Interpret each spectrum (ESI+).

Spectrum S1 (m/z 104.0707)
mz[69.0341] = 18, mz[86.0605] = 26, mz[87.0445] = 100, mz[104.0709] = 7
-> Likely gamma-Aminobutyric acid, NCCCC(=O)O (C4H9NO2, [M+H]+). (p = 0.75). Retention time: 7.6 min. Collision energy 35.
Candidates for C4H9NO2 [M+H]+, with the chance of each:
  gamma-Aminobutyric acid, NCCCC(=O)O 0.75
  other 0.25
Annotated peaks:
  69.0341: C4H5O+
  86.0605: C4H8NO+
  87.0445: C4H7O2+
  104.0709: C4H10NO2+ precursor

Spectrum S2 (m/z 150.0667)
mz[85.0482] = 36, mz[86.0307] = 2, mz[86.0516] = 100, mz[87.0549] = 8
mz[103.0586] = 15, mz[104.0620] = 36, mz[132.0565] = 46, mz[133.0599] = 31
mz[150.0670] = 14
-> Composition C5H10NO4+; not identified further. The selected precursor is its M+2 isotope peak. Retention time: 7.7 min. Collision energy 35.

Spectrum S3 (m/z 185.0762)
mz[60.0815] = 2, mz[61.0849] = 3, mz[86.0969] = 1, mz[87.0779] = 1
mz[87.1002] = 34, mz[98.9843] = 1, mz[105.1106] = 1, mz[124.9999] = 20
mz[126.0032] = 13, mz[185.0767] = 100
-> Composition C5H15NO4P+; not identified further. The selected precursor is its M+1 isotope peak. Retention time: 7.7 min. Collision energy 35.

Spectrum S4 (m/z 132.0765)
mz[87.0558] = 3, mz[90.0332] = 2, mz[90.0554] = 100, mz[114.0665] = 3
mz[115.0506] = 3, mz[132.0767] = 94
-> Likely Creatine, CN(CC(=O)O)C(=N)N (C4H9N3O2, [M+H]+). Likely class: Carboxylic acids and derivatives. (p = 0.85). Retention time: 7.8 min. Collision energy 35.
Candidates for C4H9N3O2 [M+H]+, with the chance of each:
  Creatine, CN(CC(=O)O)C(=N)N 0.85
  other 0.15
Annotated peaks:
  90.0554: C3H8NO2+
  132.0767: C4H10N3O2+ precursor

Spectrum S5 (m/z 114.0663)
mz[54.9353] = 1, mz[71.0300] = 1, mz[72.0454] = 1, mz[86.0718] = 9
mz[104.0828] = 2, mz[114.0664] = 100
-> [M+H]+ of C4H7N3O; best candidate, uncertain: Creatinine, CN1CC(=O)NC1=N. (p = 0.53). Retention time: 7.8 min. Collision energy 35.
Candidates, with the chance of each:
  Creatinine, CN1CC(=O)NC1=N as [M+H]+ 0.53
  Creatine, CN(CC(=O)O)C(=N)N as [M+H-H2O]+ 0.12
  other 0.35
Annotated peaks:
  72.0454: C3H6NO+
  86.0718: C3H8N3+
  114.0664: C4H8N3O+ precursor

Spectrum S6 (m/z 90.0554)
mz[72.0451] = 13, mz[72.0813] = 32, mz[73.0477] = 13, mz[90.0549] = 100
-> Composition C3H8NO2+; not identified further. Retention time: 7.8 min. Collision energy 35.

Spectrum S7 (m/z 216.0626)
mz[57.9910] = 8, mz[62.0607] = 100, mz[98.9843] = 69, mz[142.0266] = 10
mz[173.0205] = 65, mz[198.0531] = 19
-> Likely glycerol-3-phosphoethanolamine, NCCOP(=O)(O)OCC(O)CO (C5H14NO6P, [M+H]+). Likely class: Glycerophospholipids. (p = 0.87). Retention time: 7.9 min. Collision energy 35.
Candidates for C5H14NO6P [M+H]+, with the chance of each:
  glycerol-3-phosphoethanolamine, NCCOP(=O)(O)OCC(O)CO 0.87
  other 0.13
Annotated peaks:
  62.0607: C2H8NO+
  98.9843: H4O4P+
  142.0266: C2H9NO4P+
  173.0205: C3H10O6P+
  198.0531: C5H13NO5P+

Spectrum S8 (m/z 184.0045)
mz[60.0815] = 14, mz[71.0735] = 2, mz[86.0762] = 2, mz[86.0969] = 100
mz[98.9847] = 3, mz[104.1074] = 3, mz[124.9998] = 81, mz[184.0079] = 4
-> No confident match or formula. The spectrum may be mixed. Retention time: 7.9 min. Collision energy 35.

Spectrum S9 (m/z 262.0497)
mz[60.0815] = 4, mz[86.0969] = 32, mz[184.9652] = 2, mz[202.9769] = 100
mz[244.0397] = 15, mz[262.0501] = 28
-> Ranked ion formulas (unconfirmed): C6H17NO6PS+ (score 0.34, explains 91%). Mass differences fit H2O to 244.0397, C3H9N to 202.9769. By mass alone: 86.0969 C5H12N+. Retention time: 7.9 min. Collision energy 35.

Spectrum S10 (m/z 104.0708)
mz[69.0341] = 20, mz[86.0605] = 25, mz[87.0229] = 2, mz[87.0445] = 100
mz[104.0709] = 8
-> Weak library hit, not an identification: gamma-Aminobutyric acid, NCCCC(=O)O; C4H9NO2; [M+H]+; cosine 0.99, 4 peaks. Mass differences fit NH3 to 87.0445, H2O to 86.0605, H2O + NH3 to 69.0341. By mass alone: 87.0445 C4H7O2+, 86.0605 C4H8NO+. Retention time: 8.0 min. Collision energy 35.

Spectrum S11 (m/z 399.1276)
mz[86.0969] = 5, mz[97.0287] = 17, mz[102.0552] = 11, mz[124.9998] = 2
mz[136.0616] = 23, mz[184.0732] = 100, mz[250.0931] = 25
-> By mass alone: 136.0616 C5H6N5+, 102.0552 C4H8NO2+, 97.0287 C5H5O2+. Retention time: 8.0 min. Collision energy 35.

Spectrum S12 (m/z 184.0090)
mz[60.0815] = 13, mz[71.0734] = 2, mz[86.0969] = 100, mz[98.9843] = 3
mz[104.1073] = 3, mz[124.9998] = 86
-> No confident match or formula. The spectrum may be mixed. Retention time: 8.0 min. Collision energy 35.

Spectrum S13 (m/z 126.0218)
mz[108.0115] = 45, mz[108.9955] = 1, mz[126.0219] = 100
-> [M+H]+ of C2H7NO3S; best candidate, uncertain: Taurine, NCCS(=O)(=O)O. (p = 0.66). Retention time: 8.0 min. Collision energy 35.
Candidates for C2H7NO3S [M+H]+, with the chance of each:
  Taurine, NCCS(=O)(=O)O 0.66
  other 0.34
Annotated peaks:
  108.0115: C2H6NO2S+
  126.0219: C2H8NO3S+ precursor

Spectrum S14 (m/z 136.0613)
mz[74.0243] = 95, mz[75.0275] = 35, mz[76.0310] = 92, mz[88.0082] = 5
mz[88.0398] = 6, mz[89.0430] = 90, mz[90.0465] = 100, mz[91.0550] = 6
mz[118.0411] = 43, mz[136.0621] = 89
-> By mass alone: 88.0398 C3H6NO2+, 74.0243 C2H4NO2+. The spectrum may be mixed. Retention time: 8.1 min. Collision energy 35.

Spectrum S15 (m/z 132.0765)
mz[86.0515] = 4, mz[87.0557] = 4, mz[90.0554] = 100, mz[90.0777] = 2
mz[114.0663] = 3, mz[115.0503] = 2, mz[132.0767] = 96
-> Likely Creatine, CN(CC(=O)O)C(=N)N (C4H9N3O2, [M+H]+). Likely class: Carboxylic acids and derivatives. (p = 0.85). Retention time: 8.1 min. Collision energy 35.
Candidates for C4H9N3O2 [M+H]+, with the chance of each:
  Creatine, CN(CC(=O)O)C(=N)N 0.85
  other 0.15
Annotated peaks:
  90.0554: C3H8NO2+
  132.0767: C4H10N3O2+ precursor

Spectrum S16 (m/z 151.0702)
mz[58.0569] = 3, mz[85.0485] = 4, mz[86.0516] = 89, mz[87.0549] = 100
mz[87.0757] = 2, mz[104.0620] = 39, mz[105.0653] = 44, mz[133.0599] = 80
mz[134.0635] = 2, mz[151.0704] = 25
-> Mass differences fit H2O to 133.0599, CH2O2 to 105.0653, CH2O2 + H2O to 87.0549. By mass alone: 105.0653 C3H9N2O2+, 87.0549 C3H7N2O+. Retention time: 8.2 min. Collision energy 35.

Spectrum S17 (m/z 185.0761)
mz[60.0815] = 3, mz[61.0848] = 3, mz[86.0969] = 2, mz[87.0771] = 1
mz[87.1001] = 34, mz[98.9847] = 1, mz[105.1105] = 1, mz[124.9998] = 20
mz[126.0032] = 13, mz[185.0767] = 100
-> Composition C5H15NO4P+; not identified further. The selected precursor is its M+1 isotope peak. Retention time: 8.2 min. Collision energy 35.

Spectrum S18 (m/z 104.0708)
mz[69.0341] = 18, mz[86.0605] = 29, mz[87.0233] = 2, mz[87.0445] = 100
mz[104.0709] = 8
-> Likely gamma-Aminobutyric acid, NCCCC(=O)O (C4H9NO2, [M+H]+). (p = 0.75). Retention time: 8.3 min. Collision energy 35.
Candidates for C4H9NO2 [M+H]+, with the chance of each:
  gamma-Aminobutyric acid, NCCCC(=O)O 0.75
  other 0.25
Annotated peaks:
  69.0341: C4H5O+
  86.0605: C4H8NO+
  87.0445: C4H7O2+
  104.0709: C4H10NO2+ precursor

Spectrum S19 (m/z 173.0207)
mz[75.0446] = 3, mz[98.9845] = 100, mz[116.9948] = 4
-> Unassigned. Retention time: 8.3 min. Collision energy 35.

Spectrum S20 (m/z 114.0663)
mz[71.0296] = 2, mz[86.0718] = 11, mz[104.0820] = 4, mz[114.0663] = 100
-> [M+H]+ of C4H7N3O; best candidate, uncertain: Creatinine, CN1CC(=O)NC1=N. (p = 0.53). Retention time: 8.4 min. Collision energy 35.
Candidates, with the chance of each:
  Creatinine, CN1CC(=O)NC1=N as [M+H]+ 0.53
  Creatine, CN(CC(=O)O)C(=N)N as [M+H-H2O]+ 0.12
  other 0.35
Annotated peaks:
  86.0718: C3H8N3+
  114.0663: C4H8N3O+ precursor

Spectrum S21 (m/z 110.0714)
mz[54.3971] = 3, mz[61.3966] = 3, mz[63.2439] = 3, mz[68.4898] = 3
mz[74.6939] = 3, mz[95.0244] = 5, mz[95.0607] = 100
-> Ion formula probably C5H8N3+. Possibly formed in the source. Retention time: 8.4 min. Collision energy 35.

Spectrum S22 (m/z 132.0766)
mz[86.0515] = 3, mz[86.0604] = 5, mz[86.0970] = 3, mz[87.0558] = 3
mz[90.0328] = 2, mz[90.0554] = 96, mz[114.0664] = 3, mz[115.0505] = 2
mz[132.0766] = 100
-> [M+H]+ of C4H9N3O2; best candidate, uncertain: Creatine, CN(CC(=O)O)C(=N)N. (p = 0.68). Retention time: 8.5 min. Collision energy 35.
Candidates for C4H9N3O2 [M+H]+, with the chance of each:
  Creatine, CN(CC(=O)O)C(=N)N 0.68
  other 0.32
Annotated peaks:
  90.0554: C3H8NO2+
  132.0766: C4H10N3O2+ precursor

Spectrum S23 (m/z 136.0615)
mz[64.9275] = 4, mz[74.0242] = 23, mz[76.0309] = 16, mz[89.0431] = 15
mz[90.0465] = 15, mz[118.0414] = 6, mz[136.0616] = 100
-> Ion formula probably C5H6N5+. Possibly formed in the source. The spectrum may be mixed. Retention time: 8.5 min. Collision energy 35.

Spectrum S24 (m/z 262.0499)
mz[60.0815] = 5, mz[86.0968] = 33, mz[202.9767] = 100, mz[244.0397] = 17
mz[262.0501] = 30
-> Ranked ion formulas (unconfirmed): C6H17NO6PS+ (score 0.39, explains 84%); C11H13NNaO3S+ (score 0.18, explains 81%). Mass differences fit H2O to 244.0397, C3H9N to 202.9767. By mass alone: 86.0968 C5H12N+. Retention time: 8.5 min. Collision energy 35.

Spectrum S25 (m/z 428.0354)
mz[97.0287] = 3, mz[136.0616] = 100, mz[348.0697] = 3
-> [M+H]+ of C10H15N5O10P2; best candidate, uncertain: Adenosine 5'-diphosphate, Nc1ncnc2c1ncn2C1OC(COP(=O)(O)OP(=O)(O)O)C(O)C1O. (p = 0.69). Retention time: 8.5 min. Collision energy 35.
Candidates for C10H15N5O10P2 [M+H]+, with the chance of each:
  Adenosine 5'-diphosphate, Nc1ncnc2c1ncn2C1OC(COP(=O)(O)OP(=O)(O)O)C(O)C1O 0.69
  Adenosine 3',5'-diphosphate, Nc1ncnc2c1ncn2C1OC(COP(=O)(O)O)C(OP(=O)(O)O)C1O 0.05
  other 0.26
Annotated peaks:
  136.0616: C5H6N5+

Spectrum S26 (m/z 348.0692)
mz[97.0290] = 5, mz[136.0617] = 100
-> Likely formula C10H14N5O7P ([M+H]+, ion C10H15N5O7P+). (p = 0.77). Retention time: 8.6 min. Collision energy 35.
Candidates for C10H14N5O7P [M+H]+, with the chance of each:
  adenosine 5'-monophosphate, Nc1ncnc2c1ncn2C1OC(COP(=O)(O)O)C(O)C1O 0.44
  2'-Adenylic acid, Nc1ncnc2c1ncn2C1OC(CO)C(O)C1OP(=O)(O)O 0.05
  Alpha-adenosine monophosphate, Nc1ncnc2ncn(C3OC(COP(=O)(O)O)C(O)C3O)c12 0.04
  3'-AMP, Nc1ncnc2c1ncn2C1OC(CO)C(OP(=O)(O)O)C1O 0.03
  other 0.44
Annotated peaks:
  97.0290: C5H5O2+
  136.0617: C5H6N5+

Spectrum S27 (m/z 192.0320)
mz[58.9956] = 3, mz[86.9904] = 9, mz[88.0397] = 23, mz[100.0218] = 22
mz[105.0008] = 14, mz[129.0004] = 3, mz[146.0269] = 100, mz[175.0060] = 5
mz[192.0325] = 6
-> [M+H]+ of C6H9NO4S; best candidate, uncertain: 2-methyl-1,3-thiazolidine-2,4-dicarboxylic acid, CC1(C(=O)O)NC(C(=O)O)CS1. Likely class: Carboxylic acids and derivatives. (p = 0.50). Retention time: 8.6 min. Collision energy 35.
Candidates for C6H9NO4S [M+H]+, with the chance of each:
  2-methyl-1,3-thiazolidine-2,4-dicarboxylic acid, CC1(C(=O)O)NC(C(=O)O)CS1 0.50
  2-(carboxymethyl)-1,3-thiazolidine-4-carboxylic acid, O=C(O)CC1NC(C(=O)O)CS1 0.08
  2-methyl-1,3-thiazolidine-2,5-dicarboxylic acid, CC1(C(=O)O)NCC(C(=O)O)S1 0.05
  thiomorpholine-3,5-dicarboxylic acid, O=C(O)C1CSCC(C(=O)O)N1 0.04
  other 0.33
Annotated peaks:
  86.9904: C3H3OS+
  88.0397: C3H6NO2+
  100.0218: C4H6NS+
  105.0008: C3H5O2S+
  146.0269: C5H8NO2S+
  175.0060: C6H7O4S+
  192.0325: C6H10NO4S+ precursor

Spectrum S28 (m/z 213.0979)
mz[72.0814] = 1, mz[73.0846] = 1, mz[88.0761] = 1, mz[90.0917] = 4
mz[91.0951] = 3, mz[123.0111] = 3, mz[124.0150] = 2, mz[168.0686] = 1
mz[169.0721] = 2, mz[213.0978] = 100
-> Composition C7H18NO4S+; not identified further. The selected precursor is its M+1 isotope peak. (p = 0.98). Retention time: 8.6 min. Collision energy 35.

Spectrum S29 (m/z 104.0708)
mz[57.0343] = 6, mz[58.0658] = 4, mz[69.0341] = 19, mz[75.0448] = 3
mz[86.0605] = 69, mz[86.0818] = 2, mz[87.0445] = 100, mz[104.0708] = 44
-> Likely gamma-Aminobutyric acid, NCCCC(=O)O (C4H9NO2, [M+H]+). (p = 0.74). Retention time: 8.7 min. Collision energy 35.
Candidates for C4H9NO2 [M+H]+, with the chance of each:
  gamma-Aminobutyric acid, NCCCC(=O)O 0.74
  other 0.26
Annotated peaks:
  57.0343: C3H5O+
  69.0341: C4H5O+
  86.0605: C4H8NO+
  87.0445: C4H7O2+
  104.0708: C4H10NO2+ precursor

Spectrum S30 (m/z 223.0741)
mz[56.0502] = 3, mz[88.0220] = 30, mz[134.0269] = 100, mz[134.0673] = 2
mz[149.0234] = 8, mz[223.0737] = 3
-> Likely Cystathionine, NC(CCSCC(N)C(=O)O)C(=O)O (C7H14N2O4S, [M+H]+). Likely class: Carboxylic acids and derivatives. (p = 0.88). Retention time: 8.7 min. Collision energy 35.
Candidates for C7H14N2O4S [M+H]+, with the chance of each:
  Cystathionine, NC(CCSCC(N)C(=O)O)C(=O)O 0.88
  other 0.12
Annotated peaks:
  88.0220: C3H6NS+
  134.0269: C4H8NO2S+
  223.0737: C7H15N2O4S+ precursor

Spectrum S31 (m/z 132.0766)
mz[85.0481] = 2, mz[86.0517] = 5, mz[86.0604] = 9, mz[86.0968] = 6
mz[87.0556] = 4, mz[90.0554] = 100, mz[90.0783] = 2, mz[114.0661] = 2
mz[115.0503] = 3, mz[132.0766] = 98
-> [M+H]+ of C4H9N3O2; best candidate, uncertain: Creatine, CN(CC(=O)O)C(=N)N. Likely class: Carboxylic acids and derivatives. (p = 0.68). Retention time: 8.8 min. Collision energy 35.
Candidates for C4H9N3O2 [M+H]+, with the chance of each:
  Creatine, CN(CC(=O)O)C(=N)N 0.68
  other 0.32
Annotated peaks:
  90.0554: C3H8NO2+
  132.0766: C4H10N3O2+ precursor

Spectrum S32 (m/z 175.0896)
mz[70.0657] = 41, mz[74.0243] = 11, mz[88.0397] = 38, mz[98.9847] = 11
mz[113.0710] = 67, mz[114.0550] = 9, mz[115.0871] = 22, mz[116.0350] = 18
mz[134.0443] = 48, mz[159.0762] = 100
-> By mass alone: 115.0871 C5H11N2O+, 113.0710 C5H9N2O+, 70.0657 C4H8N+. Retention time: 8.8 min. Collision energy 35.

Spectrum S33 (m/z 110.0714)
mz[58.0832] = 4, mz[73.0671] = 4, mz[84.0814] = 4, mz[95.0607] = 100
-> Ion formula probably C5H8N3+. Retention time: 8.8 min. Collision energy 35.

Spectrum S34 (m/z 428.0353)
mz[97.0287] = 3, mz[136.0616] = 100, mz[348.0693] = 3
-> [M+H]+ of C10H15N5O10P2; best candidate, uncertain: Adenosine 5'-diphosphate, Nc1ncnc2c1ncn2C1OC(COP(=O)(O)OP(=O)(O)O)C(O)C1O. (p = 0.69). Retention time: 8.9 min. Collision energy 35.
Candidates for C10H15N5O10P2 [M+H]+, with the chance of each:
  Adenosine 5'-diphosphate, Nc1ncnc2c1ncn2C1OC(COP(=O)(O)OP(=O)(O)O)C(O)C1O 0.69
  Adenosine 3',5'-diphosphate, Nc1ncnc2c1ncn2C1OC(COP(=O)(O)O)C(OP(=O)(O)O)C1O 0.05
  other 0.26
Annotated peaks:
  136.0616: C5H6N5+

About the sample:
Sample origin: Mus musculus
Instrument: Thermo Q Exactive Orbitrap
Time: embryonic day 15
Health: normal pregnancy (euglycemic)
Treatment: 13C-glucose infusion of dam for 3 hours
Material: fetal brain
Genotype: wild type dam
Sample: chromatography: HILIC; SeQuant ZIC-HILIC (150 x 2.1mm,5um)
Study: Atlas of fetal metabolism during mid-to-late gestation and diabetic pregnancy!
